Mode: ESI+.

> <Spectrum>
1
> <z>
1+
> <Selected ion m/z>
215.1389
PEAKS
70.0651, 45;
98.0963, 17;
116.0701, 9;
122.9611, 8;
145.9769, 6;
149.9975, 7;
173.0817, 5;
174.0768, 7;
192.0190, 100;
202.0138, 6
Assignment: Best ion formula, uncertain: C10H19N2O3+. This spectrum alone may not be enough to confirm it. Retention 4.8 min.

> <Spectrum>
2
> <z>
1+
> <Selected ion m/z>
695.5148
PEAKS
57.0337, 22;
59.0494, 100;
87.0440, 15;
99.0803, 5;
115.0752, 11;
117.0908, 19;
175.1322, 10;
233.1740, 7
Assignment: Fragments with one fitting formula: 117.0908 C6H13O2+, 115.0752 C6H11O2+, 99.0803 C6H11O+, 87.0440 C4H7O2+, 59.0494 C3H7O+, 57.0337 C3H5O+. Ranked ion formulas (unconfirmed): C44H72O4P+ (81% of fragment height). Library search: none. Retention 4.3 min.

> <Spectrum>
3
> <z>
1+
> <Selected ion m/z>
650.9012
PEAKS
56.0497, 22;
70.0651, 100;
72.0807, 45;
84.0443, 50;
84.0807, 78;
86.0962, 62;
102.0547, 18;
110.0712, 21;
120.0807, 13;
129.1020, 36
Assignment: Fragments with one fitting formula: 129.1020 C6H13N2O+, 120.0807 C8H10N+, 110.0712 C5H8N3+, 102.0547 C4H8NO2+, 86.0962 C5H12N+, 84.0807 C5H10N+, 84.0443 C4H6NO+, 72.0807 C4H10N+, 70.0651 C4H8N+, 56.0497 C3H6N+. Possible markers: 110.0712 (histidine immonium), 84.0807 (lysine or pipecolate immonium), 84.0443 (glutamate or glutamine fragment). No confident formula. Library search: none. Retention 5.8 min.

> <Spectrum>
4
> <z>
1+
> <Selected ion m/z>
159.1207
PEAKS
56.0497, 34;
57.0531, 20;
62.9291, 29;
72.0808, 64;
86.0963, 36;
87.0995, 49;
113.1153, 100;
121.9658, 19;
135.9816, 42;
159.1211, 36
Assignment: Best ion formula, uncertain: C8H16NO2+. What was isolated is the M+1 isotope of that ion. Retention 4.2 min.

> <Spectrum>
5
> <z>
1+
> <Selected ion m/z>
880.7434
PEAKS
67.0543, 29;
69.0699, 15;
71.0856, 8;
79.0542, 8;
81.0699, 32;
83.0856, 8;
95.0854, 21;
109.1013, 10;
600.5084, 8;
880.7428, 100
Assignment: Best ion formula, uncertain: C55H100NaO6+. Retention 4.4 min.

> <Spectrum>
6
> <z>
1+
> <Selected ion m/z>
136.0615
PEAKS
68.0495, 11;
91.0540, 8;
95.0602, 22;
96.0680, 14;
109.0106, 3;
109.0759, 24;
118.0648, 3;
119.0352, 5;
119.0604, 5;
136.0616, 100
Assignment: The ion is C5H6N5+. Retention 4.2 min.

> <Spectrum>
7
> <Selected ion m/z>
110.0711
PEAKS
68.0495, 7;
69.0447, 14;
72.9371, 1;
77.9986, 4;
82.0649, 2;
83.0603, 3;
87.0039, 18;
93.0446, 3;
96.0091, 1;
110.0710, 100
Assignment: Best ion formula, uncertain: C5H8N3+. Retention 5.6 min.
Peak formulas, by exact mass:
  68.0495: C4H6N+ (CH2N2 lost)
  69.0447: C3H5N2+ (C2H3N lost)
  83.0603: C4H7N2+ (HCN lost)
  93.0446: C5H5N2+ (NH3 lost)
  110.0710: precursor

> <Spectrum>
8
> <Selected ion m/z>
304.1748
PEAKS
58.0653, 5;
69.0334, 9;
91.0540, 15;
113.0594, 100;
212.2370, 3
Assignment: [M+NH4]+ of C14H22O6; a weak lead is C=C(C)C(=O)OCCOCCOCCOC(=O)C(=C)C or something close to it. Likely class: Carboxylic acids and derivatives. Retention 4.7 min.
Ranked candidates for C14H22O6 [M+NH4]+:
  C=C(C)C(=O)OCCOCCOCCOC(=O)C(=C)C, p=0.44
  not listed, p=0.56
Peak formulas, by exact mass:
  69.0334: C4H5O+
  91.0540: C7H7+
  113.0594: C6H9O2+

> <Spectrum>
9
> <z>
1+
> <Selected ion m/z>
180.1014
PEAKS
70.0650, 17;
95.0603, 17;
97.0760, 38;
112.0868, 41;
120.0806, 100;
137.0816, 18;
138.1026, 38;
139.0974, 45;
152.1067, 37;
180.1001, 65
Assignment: The ion is C10H14NO2+. Retention 4.7 min.

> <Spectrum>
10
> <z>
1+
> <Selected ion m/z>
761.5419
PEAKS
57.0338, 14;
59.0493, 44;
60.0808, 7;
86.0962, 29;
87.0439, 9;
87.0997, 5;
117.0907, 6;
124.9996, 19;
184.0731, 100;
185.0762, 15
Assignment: Fragments with one fitting formula: 117.0907 C6H13O2+, 87.0439 C4H7O2+, 86.0962 C5H12N+, 60.0808 C3H10N+, 59.0493 C3H7O+, 57.0338 C3H5O+. No confident formula. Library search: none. Retention 4.2 min.

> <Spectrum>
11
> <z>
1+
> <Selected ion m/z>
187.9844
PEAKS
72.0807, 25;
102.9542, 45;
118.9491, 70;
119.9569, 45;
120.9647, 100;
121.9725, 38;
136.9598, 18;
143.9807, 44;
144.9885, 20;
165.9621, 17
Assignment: Likely inorganic or metal-containing ion. Retention 5.7 min.

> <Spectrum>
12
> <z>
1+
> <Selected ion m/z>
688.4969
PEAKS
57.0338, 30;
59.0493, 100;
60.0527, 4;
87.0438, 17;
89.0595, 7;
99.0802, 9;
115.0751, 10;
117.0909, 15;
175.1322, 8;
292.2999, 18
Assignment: Ranked ion formulas (unconfirmed): C37H70NO10+ (84% of fragment height). If C37H70NO10+: main product ions: 292.2999 C20H38N+, 175.1322 C9H19O3+, 117.0909 C6H13O2+, 115.0751 C6H11O2+, 99.0802 C6H11O+, 87.0438 C4H7O2+, 59.0493 C3H7O+, 57.0338 C3H5O+. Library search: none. Retention 4.0 min.

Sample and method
Organism or sample type: Mus musculus
Instrument: Q Exactive
Run details: method: C8 reverse phase, positive ESI, Q Exactive Plus, ddMS2; time: 89 days; health: uninfected; material: stomach tissue; stomach position: right
Data set: Mice GIMap Stomach Positive
Accession: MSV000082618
